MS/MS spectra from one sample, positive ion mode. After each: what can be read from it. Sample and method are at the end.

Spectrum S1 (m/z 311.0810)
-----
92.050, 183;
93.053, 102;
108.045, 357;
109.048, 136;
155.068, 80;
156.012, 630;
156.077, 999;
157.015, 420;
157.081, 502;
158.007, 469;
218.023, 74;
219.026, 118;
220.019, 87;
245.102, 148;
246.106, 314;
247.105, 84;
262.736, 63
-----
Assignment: [M+H]+ of C12H14N4O4S, probably Sulfadimethoxine, COc1cc(NS(=O)(=O)c2ccc(N)cc2)nc(OC)n1. Estimated probability 0.76. tR 3.4 min.
Assigned peaks: 220.019 C9H6N3O2S+ loss of C3H9NO2; 218.023 C6H8N3O4S+ from *S(=O)(=O)Nc1cc(OC)nc(OC)n1; 156.077 C6H10N3O2+ from *Nc1cc(OC)nc(OC)n1; 156.012 C6H6NO2S+ from *S(=O)(=O)c1ccc(N)cc1; 108.045 C6H6NO+; 92.050 C6H6N+ from *c1ccc(N)cc1
Ranked candidates for C12H14N4O4S [M+H]+: Sulfadimethoxine, COc1cc(NS(=O)(=O)c2ccc(N)cc2)nc(OC)n1 (0.76); sulphamoprine, COc1cc(OC)nc(NS(=O)(=O)c2ccc(N)cc2)n1 (0.09); Sulfadoxine, COc1ncnc(NS(=O)(=O)c2ccc(N)cc2)c1OC (0.05); something else (0.10)

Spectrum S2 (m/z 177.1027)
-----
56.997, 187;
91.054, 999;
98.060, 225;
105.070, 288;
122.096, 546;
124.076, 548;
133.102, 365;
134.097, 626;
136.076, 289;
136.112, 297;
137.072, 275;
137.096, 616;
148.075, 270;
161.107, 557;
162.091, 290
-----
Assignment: Tentative composition C10H13N2O+. Estimated probability 0.71. tR 3.4 min.
Assigned peaks: 137.096 C9H13O+ loss of CN2; 137.072 C7H9N2O+ loss of C3H4; 136.076 C8H10NO+ loss of C2H3N; 134.097 C9H12N+ loss of HNCO; 124.076 C7H10NO+ loss of C3H3N; 122.096 C8H12N+ loss of C2HNO; 105.070 C8H9+ loss of C2H4N2O; 98.060 C5H8NO+ loss of C5H5N; 91.054 C7H7+ loss of C3H6N2O
Ranked candidates for C10H12N2O [M+H]+: 4-Methylaminorex, CC1N=C(N)OC1c1ccccc1 (0.11); something else (0.89)

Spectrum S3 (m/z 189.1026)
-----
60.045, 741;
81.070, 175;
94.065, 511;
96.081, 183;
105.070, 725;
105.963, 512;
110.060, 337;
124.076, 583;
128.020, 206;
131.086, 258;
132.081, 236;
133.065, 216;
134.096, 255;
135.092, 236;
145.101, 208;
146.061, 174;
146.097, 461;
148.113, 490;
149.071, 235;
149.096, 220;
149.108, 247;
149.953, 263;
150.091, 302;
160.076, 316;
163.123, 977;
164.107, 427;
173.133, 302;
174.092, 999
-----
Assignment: The ion is C11H13N2O+. This scan alone may not settle the call. Estimated probability 0.92. tR 3.4 min.
Assigned peaks: 160.076 C10H10NO+ loss of CH3N; 150.091 C9H12NO+ loss of C2HN; 149.096 C10H13O+ loss of CN2; 149.071 C8H9N2O+ loss of C3H4; 146.097 C10H12N+ loss of HNCO; 146.061 C9H8NO+ loss of C2H5N; 135.092 C8H11N2+ loss of C3H2O; 134.096 C9H12N+ loss of C2HNO; 133.065 C9H9O+ loss of C2H4N2; 132.081 C9H10N+ loss of C2H3NO; 131.086 C10H11+ loss of CH2N2O; 124.076 C7H10NO+ loss of C4H3N; 110.060 C6H8NO+ loss of C5H5N; 105.070 C8H9+ loss of C3H4N2O; 96.081 C6H10N+ loss of C5H3NO; 94.065 C6H8N+ loss of C5H5NO; 81.070 C6H9+; 60.045 C2H6NO+

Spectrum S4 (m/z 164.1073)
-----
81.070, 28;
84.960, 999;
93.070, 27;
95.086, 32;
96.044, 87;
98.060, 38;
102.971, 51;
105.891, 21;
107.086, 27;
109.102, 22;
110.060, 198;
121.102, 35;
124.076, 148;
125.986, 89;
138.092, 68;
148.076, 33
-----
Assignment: The ion is C10H14NO+. This scan alone may not settle the call. Some main peaks are unassigned, so the spectrum may be mixed. tR 3.4 min.

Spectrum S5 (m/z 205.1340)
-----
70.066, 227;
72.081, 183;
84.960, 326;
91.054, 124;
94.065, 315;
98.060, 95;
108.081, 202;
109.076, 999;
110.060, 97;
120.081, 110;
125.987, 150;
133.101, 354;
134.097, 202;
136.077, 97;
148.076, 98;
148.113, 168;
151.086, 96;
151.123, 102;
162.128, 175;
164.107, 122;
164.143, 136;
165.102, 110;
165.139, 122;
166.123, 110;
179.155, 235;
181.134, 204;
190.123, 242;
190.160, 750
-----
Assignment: Tentative composition C12H17N2O+. This scan alone may not settle the call. Estimated probability 0.83. tR 3.4 min.
Assigned peaks: 166.123 C10H16NO+ loss of C2HN; 165.102 C9H13N2O+ loss of C3H4; 164.107 C10H14NO+ loss of C2H3N; 162.128 C11H16N+ loss of HNCO; 151.123 C9H15N2+ loss of C3H2O; 151.086 C8H11N2O+ loss of C4H6; 148.113 C10H14N+ loss of C2H3NO; 148.076 C9H10NO+ loss of C3H7N; 136.077 C8H10NO+ loss of C4H7N; 134.097 C9H12N+ loss of C3H5NO; 133.101 C10H13+ loss of C2H4N2O; 120.081 C8H10N+ loss of C4H7NO; 110.060 C6H8NO+ loss of C6H9N; 109.076 C6H9N2+ loss of C6H8O; 108.081 C7H10N+ loss of C5H7NO; 98.060 C5H8NO+; 94.065 C6H8N+; 91.054 C7H7+; 72.081 C4H10N+; 70.066 C4H8N+

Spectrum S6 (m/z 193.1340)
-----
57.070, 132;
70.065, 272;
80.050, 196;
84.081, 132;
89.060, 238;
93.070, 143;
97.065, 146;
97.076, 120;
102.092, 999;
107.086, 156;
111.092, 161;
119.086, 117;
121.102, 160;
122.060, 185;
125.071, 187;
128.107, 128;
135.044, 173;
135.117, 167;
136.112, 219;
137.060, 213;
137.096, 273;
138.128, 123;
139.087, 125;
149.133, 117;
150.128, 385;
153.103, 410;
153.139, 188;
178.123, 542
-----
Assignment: Tentative composition C11H17N2O+. Estimated probability 0.53. tR 3.4 min.
Assigned peaks: 153.103 C8H13N2O+ loss of C3H4; 150.128 C10H16N+ loss of HNCO; 139.087 C7H11N2O+ loss of C4H6; 138.128 C9H16N+ loss of C2HNO; 137.096 C9H13O+ loss of C2H4N2; 136.112 C9H14N+ loss of C2H3NO; 135.117 C10H15+ loss of CH2N2O; 128.107 C7H14NO+ loss of C4H3N; 125.071 C6H9N2O+ loss of C5H8; 122.060 C7H8NO+ loss of C4H9N; 121.102 C9H13+ loss of C2H4N2O; 119.086 C9H11+ loss of C2H6N2O; 111.092 C6H11N2+ loss of C5H6O; 107.086 C8H11+ loss of C3H6N2O; 102.092 C5H12NO+ loss of C6H5N; 97.076 C5H9N2+ loss of C6H8O; 97.065 C6H9O+ loss of C5H8N2; 93.070 C7H9+; 84.081 C5H10N+; 80.050 C5H6N+; 70.065 C4H8N+; 57.070 C4H9+

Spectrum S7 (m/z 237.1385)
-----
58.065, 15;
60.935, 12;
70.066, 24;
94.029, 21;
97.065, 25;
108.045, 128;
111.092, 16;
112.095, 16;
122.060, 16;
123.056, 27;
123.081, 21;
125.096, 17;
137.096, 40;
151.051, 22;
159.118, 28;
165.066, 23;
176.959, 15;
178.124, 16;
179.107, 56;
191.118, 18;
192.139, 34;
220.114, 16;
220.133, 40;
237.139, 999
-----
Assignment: Small ions: 70.066 C4H8N+, 58.065 C3H8N+. tR 3.4 min.

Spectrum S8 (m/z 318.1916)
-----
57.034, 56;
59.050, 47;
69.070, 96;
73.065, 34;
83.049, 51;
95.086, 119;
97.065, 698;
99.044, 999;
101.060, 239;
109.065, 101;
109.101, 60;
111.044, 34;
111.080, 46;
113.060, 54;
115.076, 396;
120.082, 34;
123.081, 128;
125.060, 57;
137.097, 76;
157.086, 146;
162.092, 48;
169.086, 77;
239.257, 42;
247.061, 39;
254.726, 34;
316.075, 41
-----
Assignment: Likely formula C15H24O6 ([M+NH4]+, ion C15H28NO6+). Estimated probability 0.89. tR 3.4 min.
Assigned peaks: 169.086 C9H13O3+; 162.092 C10H12NO+; 157.086 C8H13O3+; 137.097 C9H13O+; 125.060 C7H9O2+; 123.081 C8H11O+; 115.076 C6H11O2+; 113.060 C6H9O2+; 111.080 C7H11O+; 109.101 C8H13+; 109.065 C7H9O+; 101.060 C5H9O2+; 99.044 C5H7O2+; 97.065 C6H9O+; 95.086 C7H11+; 83.049 C5H7O+; 69.070 C5H9+; 59.050 C3H7O+; 57.034 C3H5O+
Ranked candidates for C15H24O6 [M+NH4]+: CC=COC1C(C2COC(C)(C)O2)OC2OC(C)(C)OC21 (0.11); something else (0.89)

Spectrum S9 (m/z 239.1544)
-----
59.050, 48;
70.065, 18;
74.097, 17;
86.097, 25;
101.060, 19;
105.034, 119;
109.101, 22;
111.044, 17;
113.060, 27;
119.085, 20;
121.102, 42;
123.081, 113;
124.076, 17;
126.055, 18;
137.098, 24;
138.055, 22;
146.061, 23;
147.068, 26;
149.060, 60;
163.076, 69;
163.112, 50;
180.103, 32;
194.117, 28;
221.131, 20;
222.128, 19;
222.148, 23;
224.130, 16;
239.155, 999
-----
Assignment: Neutral losses: NH3 to 222.128. Small ions: 121.102 C9H13+, 109.101 C8H13+, 86.097 C5H12N+, 74.097 C4H12N+, 59.050 C3H7O+. tR 3.4 min.

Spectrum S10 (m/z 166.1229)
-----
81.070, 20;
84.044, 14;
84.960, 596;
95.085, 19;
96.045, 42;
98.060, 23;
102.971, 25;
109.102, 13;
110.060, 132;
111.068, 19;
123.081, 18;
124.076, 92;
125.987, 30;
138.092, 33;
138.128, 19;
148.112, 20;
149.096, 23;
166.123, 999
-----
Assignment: Tentative composition C10H16NO+. tR 3.4 min.

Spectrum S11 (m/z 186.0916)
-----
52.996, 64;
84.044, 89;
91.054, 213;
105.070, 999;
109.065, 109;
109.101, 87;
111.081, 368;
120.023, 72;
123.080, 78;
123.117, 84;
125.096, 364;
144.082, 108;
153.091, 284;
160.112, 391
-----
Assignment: Tentative composition C12H12NO+. Estimated probability 0.63. tR 3.4 min.
Assigned peaks: 144.082 C10H10N+ loss of C2H2O; 109.065 C7H9O+ loss of C5H3N; 105.070 C8H9+ loss of C4H3NO; 91.054 C7H7+ loss of C5H5NO; 84.044 C4H6NO+

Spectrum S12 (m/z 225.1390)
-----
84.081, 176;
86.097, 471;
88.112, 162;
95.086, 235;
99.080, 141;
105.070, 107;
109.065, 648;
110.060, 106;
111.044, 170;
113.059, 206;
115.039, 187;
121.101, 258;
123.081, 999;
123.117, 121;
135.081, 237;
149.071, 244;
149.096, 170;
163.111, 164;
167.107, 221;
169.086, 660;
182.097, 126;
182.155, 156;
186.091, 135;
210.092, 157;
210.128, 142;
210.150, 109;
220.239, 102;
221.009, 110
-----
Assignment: Small ions: 123.117 C9H15+, 121.101 C9H13+, 95.086 C7H11+, 88.112 C5H14N+, 86.097 C5H12N+. tR 3.4 min.

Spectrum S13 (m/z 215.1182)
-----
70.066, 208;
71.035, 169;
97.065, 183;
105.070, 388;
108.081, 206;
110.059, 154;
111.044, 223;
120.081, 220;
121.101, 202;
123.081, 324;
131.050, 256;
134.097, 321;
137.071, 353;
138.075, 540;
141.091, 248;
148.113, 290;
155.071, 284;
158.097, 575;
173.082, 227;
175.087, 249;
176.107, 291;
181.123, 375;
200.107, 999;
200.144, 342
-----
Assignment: Likely formula C13H14N2O ([M+H]+, ion C13H15N2O+). This scan alone may not settle the call. Estimated probability 0.93. tR 3.4 min.
Assigned peaks: 176.107 C11H14NO+ loss of C2HN; 175.087 C10H11N2O+ loss of C3H4; 158.097 C11H12N+ loss of C2H3NO; 148.113 C10H14N+ loss of C3HNO; 137.071 C7H9N2O+ loss of C6H6; 134.097 C9H12N+ loss of C4H3NO; 131.050 C9H7O+ loss of C4H8N2; 123.081 C8H11O+ loss of C5H4N2; 121.101 C9H13+ loss of C4H2N2O; 120.081 C8H10N+ loss of C5H5NO; 108.081 C7H10N+; 105.070 C8H9+; 97.065 C6H9O+; 70.066 C4H8N+
Ranked candidates for C13H14N2O [M+H]+: Butrepyrazinone, Cc1nc(Cc2ccccc2)c(=O)[nH]c1C (0.35); 5-benzyl-4,6-dimethyl-1H-pyrimidin-2-one, Cc1nc(=O)[nH]c(C)c1Cc1ccccc1 (0.03); something else (0.62)

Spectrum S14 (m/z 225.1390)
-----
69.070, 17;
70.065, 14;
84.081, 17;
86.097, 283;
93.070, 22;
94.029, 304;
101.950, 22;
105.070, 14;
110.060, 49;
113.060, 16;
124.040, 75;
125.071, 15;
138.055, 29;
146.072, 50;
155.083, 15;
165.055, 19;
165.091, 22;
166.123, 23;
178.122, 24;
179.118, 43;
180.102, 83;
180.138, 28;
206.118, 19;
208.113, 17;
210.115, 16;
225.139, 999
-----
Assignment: Small ions: 93.070 C7H9+, 86.097 C5H12N+, 69.070 C5H9+. tR 3.4 min.

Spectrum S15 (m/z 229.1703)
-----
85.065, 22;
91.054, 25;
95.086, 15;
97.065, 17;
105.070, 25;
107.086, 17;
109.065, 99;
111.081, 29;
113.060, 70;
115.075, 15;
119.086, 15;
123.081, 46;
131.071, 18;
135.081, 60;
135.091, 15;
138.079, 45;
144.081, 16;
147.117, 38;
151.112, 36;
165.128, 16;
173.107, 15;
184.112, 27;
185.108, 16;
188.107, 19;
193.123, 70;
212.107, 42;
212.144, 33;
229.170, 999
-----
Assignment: Neutral losses: NH3 to 212.144, C2H7N to 184.112, C4H8 to 173.107. Small ions: 147.117 C11H15+, 144.081 C10H10N+, 119.086 C9H11+, 107.086 C8H11+, 105.070 C8H9+, 95.086 C7H11+, 91.054 C7H7+. tR 3.5 min.

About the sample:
Organism: Homo sapiens
Acquired on: Q Exactive
Treatment: hydrogen peroxide bleaching
Method: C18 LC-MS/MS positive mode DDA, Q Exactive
Material: tooth crown (enamel and dentin)
Dataset: phase 3 300 human teeth samples
